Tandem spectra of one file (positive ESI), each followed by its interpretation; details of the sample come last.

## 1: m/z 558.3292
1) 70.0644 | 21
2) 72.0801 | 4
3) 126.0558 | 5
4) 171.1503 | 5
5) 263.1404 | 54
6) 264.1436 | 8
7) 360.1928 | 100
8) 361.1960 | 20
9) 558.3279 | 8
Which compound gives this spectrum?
Likely CC(C)C(N)C(=O)NC(C(=O)N1CCCC1C(=O)N1CCCC1C(=O)NC(Cc1ccccc1)C(=O)O)C(C)C or a close isomer (C29H43N5O6, [M+H]+). Class: Polypeptides. Elutes at 4.9 min.
Annotated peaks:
- m/z 558.3279 C29H44N5O6+ (precursor)
- m/z 360.1928 C19H26N3O4+
- m/z 263.1404 C14H19N2O3+
- m/z 171.1503 C9H19N2O+
- m/z 126.0558 C6H8NO2+
- m/z 70.0644 C4H8N+
Structure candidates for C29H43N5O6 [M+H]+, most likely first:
- CC(C)C(N)C(=O)NC(C(=O)N1CCCC1C(=O)N1CCCC1C(=O)NC(Cc1ccccc1)C(=O)O)C(C)C (0.79)
- none of these (0.21)

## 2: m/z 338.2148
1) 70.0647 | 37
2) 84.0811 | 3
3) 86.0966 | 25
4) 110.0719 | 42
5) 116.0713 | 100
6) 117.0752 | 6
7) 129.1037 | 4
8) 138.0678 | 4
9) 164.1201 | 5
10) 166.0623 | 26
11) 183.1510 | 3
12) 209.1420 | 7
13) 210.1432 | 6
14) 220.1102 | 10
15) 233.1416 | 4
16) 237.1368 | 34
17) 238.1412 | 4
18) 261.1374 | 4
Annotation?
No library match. No formula scored well. Low-mass fragments fit 116.0713 C5H10NO2+, 86.0966 C5H12N+, 70.0647 C4H8N+. Commonly read as 86.0966 (leucine or isoleucine immonium), 70.0647 (proline immonium), though other structures fit. Elutes at 4.9 min.

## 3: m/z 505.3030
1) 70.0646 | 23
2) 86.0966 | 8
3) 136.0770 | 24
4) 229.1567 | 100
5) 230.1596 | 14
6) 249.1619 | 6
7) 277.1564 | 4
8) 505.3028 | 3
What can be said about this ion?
Tentatively CCC(C)C(NC(=O)C1CCCN1C(=O)C(NC(=O)C(N)Cc1ccc(O)cc1)C(C)CC)C(=O)O or a related isomer (C26H40N4O6, [M+H]+). Elutes at 4.9 min.
Annotated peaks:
- m/z 505.3028 C26H41N4O6+ (precursor)
- m/z 249.1619 C14H21N2O2+
- m/z 136.0770 C8H10NO+
- m/z 86.0966 C5H12N+
- m/z 70.0646 C4H8N+

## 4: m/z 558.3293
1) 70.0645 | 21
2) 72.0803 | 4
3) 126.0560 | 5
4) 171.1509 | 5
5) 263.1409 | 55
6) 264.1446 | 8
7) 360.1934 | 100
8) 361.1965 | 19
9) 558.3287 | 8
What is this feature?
Likely CC(C)C(N)C(=O)NC(C(=O)N1CCCC1C(=O)N1CCCC1C(=O)NC(Cc1ccccc1)C(=O)O)C(C)C or a close isomer (C29H43N5O6, [M+H]+). Class: Polypeptides. Elutes at 4.9 min.
Annotated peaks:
- m/z 558.3287 C29H44N5O6+ (precursor)
- m/z 360.1934 C19H26N3O4+
- m/z 263.1409 C14H19N2O3+
- m/z 171.1509 C9H19N2O+
- m/z 126.0560 C6H8NO2+
- m/z 70.0645 C4H8N+
Structure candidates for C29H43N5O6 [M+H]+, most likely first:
- CC(C)C(N)C(=O)NC(C(=O)N1CCCC1C(=O)N1CCCC1C(=O)NC(Cc1ccccc1)C(=O)O)C(C)C (0.79)
- none of these (0.21)

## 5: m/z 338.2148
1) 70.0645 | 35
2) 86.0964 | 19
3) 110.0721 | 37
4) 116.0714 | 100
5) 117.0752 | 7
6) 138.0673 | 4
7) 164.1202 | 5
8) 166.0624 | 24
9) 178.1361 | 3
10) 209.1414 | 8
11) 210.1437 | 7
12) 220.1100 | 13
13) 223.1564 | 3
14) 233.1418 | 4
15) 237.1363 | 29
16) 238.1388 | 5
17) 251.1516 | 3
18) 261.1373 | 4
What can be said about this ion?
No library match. No formula scored well. Low-mass fragments fit 116.0714 C5H10NO2+, 86.0964 C5H12N+, 70.0645 C4H8N+. Commonly read as 86.0964 (leucine or isoleucine immonium), 70.0645 (proline immonium), though other structures fit. Elutes at 5.0 min.

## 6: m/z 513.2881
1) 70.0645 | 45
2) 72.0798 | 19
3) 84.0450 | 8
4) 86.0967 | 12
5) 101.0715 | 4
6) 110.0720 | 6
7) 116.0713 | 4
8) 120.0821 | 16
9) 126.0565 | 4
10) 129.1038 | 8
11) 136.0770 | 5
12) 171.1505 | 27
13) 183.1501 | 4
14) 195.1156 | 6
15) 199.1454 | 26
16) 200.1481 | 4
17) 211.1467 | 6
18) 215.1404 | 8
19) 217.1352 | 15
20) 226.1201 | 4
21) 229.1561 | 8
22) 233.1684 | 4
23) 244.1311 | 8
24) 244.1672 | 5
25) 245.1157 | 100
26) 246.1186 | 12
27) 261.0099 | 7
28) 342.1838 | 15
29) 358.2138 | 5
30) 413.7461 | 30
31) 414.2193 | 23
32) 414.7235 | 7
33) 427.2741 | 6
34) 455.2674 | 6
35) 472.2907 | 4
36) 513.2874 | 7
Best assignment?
Ion formula probably C26H37N6O5+. The call may need more than this one scan. Elutes at 4.9 min.
Annotated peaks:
- m/z 513.2874 C26H37N6O5+ (precursor)
- m/z 455.2674 C25H35N4O4+
- m/z 427.2741 C24H35N4O3+
- m/z 358.2138 C20H28N3O3+
- m/z 342.1838 C19H24N3O3+
- m/z 244.1672 C11H22N3O3+
- m/z 244.1311 C10H18N3O4+
- m/z 226.1201 C10H16N3O3+
- m/z 217.1352 C13H17N2O+
- m/z 215.1404 C10H19N2O3+
- m/z 211.1467 C11H19N2O2+
- m/z 199.1454 C10H19N2O2+
- m/z 171.1505 C9H19N2O+
- m/z 136.0770 C8H10NO+
- m/z 129.1038 C6H13N2O+
- m/z 120.0821 C8H10N+
- m/z 116.0713 C5H10NO2+
- m/z 110.0720 C5H8N3+
- m/z 101.0715 C4H9N2O+
- m/z 86.0967 C5H12N+
- m/z 84.0450 C4H6NO+
- m/z 70.0645 C4H8N+
Structure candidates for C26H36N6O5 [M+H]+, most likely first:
- Angiotensin I/II (5-8), CCC(C)C(N)C(=O)NC(Cc1cnc[nH]1)C(=O)N1CCCC1C(=O)NC(Cc1ccccc1)C(=O)O (0.29)
- CC(C)CC(N)C(=O)NC(Cc1cnc[nH]1)C(=O)N1CCCC1C(=O)NC(Cc1ccccc1)C(=O)O (in silico) (0.03)
- none of these (0.68)

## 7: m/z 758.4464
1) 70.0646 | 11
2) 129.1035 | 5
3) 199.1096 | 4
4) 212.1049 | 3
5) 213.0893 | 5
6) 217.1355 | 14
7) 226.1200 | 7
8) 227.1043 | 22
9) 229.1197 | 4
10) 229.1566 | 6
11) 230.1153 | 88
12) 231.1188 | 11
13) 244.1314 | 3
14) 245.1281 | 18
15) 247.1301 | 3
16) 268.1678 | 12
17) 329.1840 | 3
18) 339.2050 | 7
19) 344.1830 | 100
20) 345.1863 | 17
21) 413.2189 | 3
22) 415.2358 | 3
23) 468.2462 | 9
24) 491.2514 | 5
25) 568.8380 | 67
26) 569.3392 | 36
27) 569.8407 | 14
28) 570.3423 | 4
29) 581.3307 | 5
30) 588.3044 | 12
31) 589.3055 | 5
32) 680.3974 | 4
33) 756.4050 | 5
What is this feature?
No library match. No formula scored well. Low-mass fragments fit 129.1035 C6H13N2O+, 70.0646 C4H8N+. Elutes at 4.9 min.

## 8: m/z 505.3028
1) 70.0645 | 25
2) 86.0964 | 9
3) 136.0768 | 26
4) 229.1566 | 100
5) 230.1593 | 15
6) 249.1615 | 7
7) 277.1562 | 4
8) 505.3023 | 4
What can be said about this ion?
Tentatively CCC(C)C(NC(=O)C1CCCN1C(=O)C(NC(=O)C(N)Cc1ccc(O)cc1)C(C)CC)C(=O)O or a related isomer (C26H40N4O6, [M+H]+). Elutes at 4.9 min.
Annotated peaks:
- m/z 505.3023 C26H41N4O6+ (precursor)
- m/z 277.1562 C15H21N2O3+
- m/z 249.1615 C14H21N2O2+
- m/z 136.0768 C8H10NO+
- m/z 86.0964 C5H12N+
- m/z 70.0645 C4H8N+

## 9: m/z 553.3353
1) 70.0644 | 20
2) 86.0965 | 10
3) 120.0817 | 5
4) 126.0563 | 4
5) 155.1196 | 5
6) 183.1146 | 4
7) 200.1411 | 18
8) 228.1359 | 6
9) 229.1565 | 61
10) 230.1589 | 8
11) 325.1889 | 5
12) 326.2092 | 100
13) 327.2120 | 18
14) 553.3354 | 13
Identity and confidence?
Tentatively CCC(C)C(NC(=O)C(N)CC(N)=O)C(=O)N1CCCC1C(=O)N1CCCC1C(=O)NC(CC(C)C)C(=O)O or a related isomer (C26H44N6O7, [M+H]+). Class: Polypeptides. Elutes at 4.9 min.
Annotated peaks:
- m/z 553.3354 C26H45N6O7+ (precursor)
- m/z 326.2092 C16H28N3O4+
- m/z 325.1889 C15H25N4O4+
- m/z 228.1359 C10H18N3O3+
- m/z 200.1411 C9H18N3O2+
- m/z 155.1196 C8H15N2O+
- m/z 120.0817 C8H10N+
- m/z 86.0965 C5H12N+
- m/z 70.0644 C4H8N+
Structure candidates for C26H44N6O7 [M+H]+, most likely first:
- CCC(C)C(NC(=O)C(N)CC(N)=O)C(=O)N1CCCC1C(=O)N1CCCC1C(=O)NC(CC(C)C)C(=O)O (0.30)
- CCC(C)C(NC(=O)C1CCCN1C(=O)C1CCCN1C(=O)C(NC(=O)C(N)CC(N)=O)C(C)CC)C(=O)O (in silico) (0.10)
- none of these (0.60)

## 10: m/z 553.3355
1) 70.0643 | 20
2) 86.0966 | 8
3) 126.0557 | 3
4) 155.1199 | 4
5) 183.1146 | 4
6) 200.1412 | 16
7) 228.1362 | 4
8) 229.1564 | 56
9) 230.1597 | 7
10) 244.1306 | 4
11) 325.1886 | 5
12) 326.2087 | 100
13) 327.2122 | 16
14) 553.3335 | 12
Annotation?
Tentatively CCC(C)C(NC(=O)C(N)CC(N)=O)C(=O)N1CCCC1C(=O)N1CCCC1C(=O)NC(CC(C)C)C(=O)O or a related isomer (C26H44N6O7, [M+H]+). Class: Polypeptides. Elutes at 4.9 min.
Annotated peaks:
- m/z 553.3335 C26H45N6O7+ (precursor)
- m/z 326.2087 C16H28N3O4+
- m/z 325.1886 C15H25N4O4+
- m/z 244.1306 C10H18N3O4+
- m/z 228.1362 C10H18N3O3+
- m/z 200.1412 C9H18N3O2+
- m/z 86.0966 C5H12N+
- m/z 70.0643 C4H8N+
Structure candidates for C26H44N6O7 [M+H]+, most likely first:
- CCC(C)C(NC(=O)C(N)CC(N)=O)C(=O)N1CCCC1C(=O)N1CCCC1C(=O)NC(CC(C)C)C(=O)O (0.30)
- CCC(C)C(NC(=O)C1CCCN1C(=O)C1CCCN1C(=O)C(NC(=O)C(N)CC(N)=O)C(C)CC)C(=O)O (in silico) (0.10)
- none of these (0.60)

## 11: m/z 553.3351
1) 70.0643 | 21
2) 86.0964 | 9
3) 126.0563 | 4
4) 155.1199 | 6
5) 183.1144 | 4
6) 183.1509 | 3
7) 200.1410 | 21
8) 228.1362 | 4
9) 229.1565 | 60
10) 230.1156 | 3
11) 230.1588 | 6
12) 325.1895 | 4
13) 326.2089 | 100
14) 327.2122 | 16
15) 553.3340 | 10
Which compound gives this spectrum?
Tentatively CCC(C)C(NC(=O)C(N)CC(N)=O)C(=O)N1CCCC1C(=O)N1CCCC1C(=O)NC(CC(C)C)C(=O)O or a related isomer (C26H44N6O7, [M+H]+). Class: Polypeptides. Elutes at 5.0 min.
Annotated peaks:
- m/z 553.3340 C26H45N6O7+ (precursor)
- m/z 326.2089 C16H28N3O4+
- m/z 325.1895 C15H25N4O4+
- m/z 200.1410 C9H18N3O2+
- m/z 126.0563 C6H8NO2+
- m/z 86.0964 C5H12N+
- m/z 70.0643 C4H8N+
Structure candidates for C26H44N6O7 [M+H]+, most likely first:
- CCC(C)C(NC(=O)C(N)CC(N)=O)C(=O)N1CCCC1C(=O)N1CCCC1C(=O)NC(CC(C)C)C(=O)O (0.30)
- CCC(C)C(NC(=O)C1CCCN1C(=O)C1CCCN1C(=O)C(NC(=O)C(N)CC(N)=O)C(C)CC)C(=O)O (in silico) (0.10)
- none of these (0.60)

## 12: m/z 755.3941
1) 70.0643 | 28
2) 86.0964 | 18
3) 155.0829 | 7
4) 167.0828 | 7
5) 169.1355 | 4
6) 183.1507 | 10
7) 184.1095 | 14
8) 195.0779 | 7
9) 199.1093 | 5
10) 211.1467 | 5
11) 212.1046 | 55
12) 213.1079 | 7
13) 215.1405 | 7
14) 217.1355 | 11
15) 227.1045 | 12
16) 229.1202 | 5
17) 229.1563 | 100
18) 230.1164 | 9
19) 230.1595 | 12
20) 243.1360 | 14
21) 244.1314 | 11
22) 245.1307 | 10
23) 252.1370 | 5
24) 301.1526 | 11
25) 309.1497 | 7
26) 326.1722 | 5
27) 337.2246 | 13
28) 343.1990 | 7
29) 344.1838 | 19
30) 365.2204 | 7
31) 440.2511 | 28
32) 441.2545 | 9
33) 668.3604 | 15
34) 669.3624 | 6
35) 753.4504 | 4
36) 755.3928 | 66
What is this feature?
Ion formula probably C33H55N8O12+. Elutes at 4.9 min.
Annotated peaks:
- m/z 755.3928 C33H55N8O12+ (precursor)
- m/z 668.3604 C30H50N7O10+
- m/z 309.1497 C20H21O3+
- m/z 245.1307 C14H17N2O2+
- m/z 217.1355 C13H17N2O+
- m/z 215.1405 C10H19N2O3+
- m/z 212.1046 C9H14N3O3+
- m/z 211.1467 C11H19N2O2+
- m/z 199.1093 C9H15N2O3+
- m/z 195.0779 C9H11N2O3+
- m/z 184.1095 C8H14N3O2+
- m/z 169.1355 C9H17N2O+
- m/z 167.0828 C8H11N2O2+
- m/z 155.0829 C7H11N2O2+
- m/z 86.0964 C5H12N+
- m/z 70.0643 C4H8N+

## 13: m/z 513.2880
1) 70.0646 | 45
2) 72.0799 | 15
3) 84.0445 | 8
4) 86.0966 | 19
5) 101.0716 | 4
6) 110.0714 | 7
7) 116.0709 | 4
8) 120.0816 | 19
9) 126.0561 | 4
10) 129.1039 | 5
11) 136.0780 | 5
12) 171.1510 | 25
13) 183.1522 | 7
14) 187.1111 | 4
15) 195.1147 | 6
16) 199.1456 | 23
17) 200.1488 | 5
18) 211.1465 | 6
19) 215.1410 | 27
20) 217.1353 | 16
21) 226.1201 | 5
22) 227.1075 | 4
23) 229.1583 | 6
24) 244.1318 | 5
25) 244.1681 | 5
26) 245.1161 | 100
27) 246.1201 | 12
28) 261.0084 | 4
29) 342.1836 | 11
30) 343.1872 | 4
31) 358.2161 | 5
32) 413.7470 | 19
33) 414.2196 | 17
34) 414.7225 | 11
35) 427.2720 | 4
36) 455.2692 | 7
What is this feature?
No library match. No formula scored well. Low-mass fragments fit 171.1510 C9H19N2O+, 120.0816 C8H10N+, 86.0966 C5H12N+, 84.0445 C4H6NO+, 72.0799 C4H10N+, 70.0646 C4H8N+. Commonly read as 120.0816 (phenylalanine immonium), 86.0966 (leucine or isoleucine immonium), 70.0646 (proline immonium), though other structures fit. Elutes at 4.8 min.

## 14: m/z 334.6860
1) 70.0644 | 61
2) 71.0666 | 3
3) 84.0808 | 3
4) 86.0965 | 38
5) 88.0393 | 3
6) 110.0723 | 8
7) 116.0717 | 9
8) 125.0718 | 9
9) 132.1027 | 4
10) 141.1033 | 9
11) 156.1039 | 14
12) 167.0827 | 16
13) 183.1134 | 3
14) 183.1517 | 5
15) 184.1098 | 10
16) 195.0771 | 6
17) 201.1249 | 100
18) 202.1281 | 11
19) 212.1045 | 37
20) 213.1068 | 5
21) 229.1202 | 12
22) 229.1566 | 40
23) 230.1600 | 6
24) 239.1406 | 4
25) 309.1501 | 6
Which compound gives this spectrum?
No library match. No formula scored well. Low-mass fragments fit 116.0717 C5H10NO2+, 86.0965 C5H12N+, 70.0644 C4H8N+. Commonly read as 86.0965 (leucine or isoleucine immonium), 70.0644 (proline immonium), though other structures fit. Elutes at 4.9 min.

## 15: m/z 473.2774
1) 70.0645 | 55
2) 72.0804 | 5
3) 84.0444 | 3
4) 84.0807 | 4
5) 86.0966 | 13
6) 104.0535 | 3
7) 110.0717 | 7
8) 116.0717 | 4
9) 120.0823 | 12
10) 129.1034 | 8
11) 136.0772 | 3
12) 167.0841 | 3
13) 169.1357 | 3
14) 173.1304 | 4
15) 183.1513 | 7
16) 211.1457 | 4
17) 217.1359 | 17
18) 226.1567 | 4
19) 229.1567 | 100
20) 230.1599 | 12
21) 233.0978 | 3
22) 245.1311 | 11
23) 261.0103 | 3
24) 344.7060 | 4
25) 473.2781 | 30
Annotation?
Ion C25H37N4O5+, likely [M+H]+ of C25H36N4O5; structure open. Class: Polypeptides. Elutes at 4.8 min.
Annotated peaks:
- m/z 473.2781 C25H37N4O5+ (precursor)
- m/z 245.1311 C14H17N2O2+
- m/z 217.1359 C13H17N2O+
- m/z 129.1034 C6H13N2O+
- m/z 120.0823 C8H10N+
- m/z 110.0717 C5H8N3+
- m/z 86.0966 C5H12N+
- m/z 72.0804 C4H10N+
- m/z 70.0645 C4H8N+
Structure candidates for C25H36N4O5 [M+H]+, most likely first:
- CCC(C)C(NC(=O)C1CCCN1C(=O)C(Cc1ccccc1)NC(=O)C1CCCN1)C(=O)O (in silico) (0.16)
- CC(C)CC(NC(=O)C1CCCN1C(=O)C(Cc1ccccc1)NC(=O)C1CCCN1)C(=O)O (in silico) (0.05)
- none of these (0.79)

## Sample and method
Source: Burkholderia
MS platform: impact
Run details: time: 24 h; extract: solid-phase extraction; strain: Burkholderia cenocepacia J2315; medium: LB
Study: Burkholderia trimethoprim LB
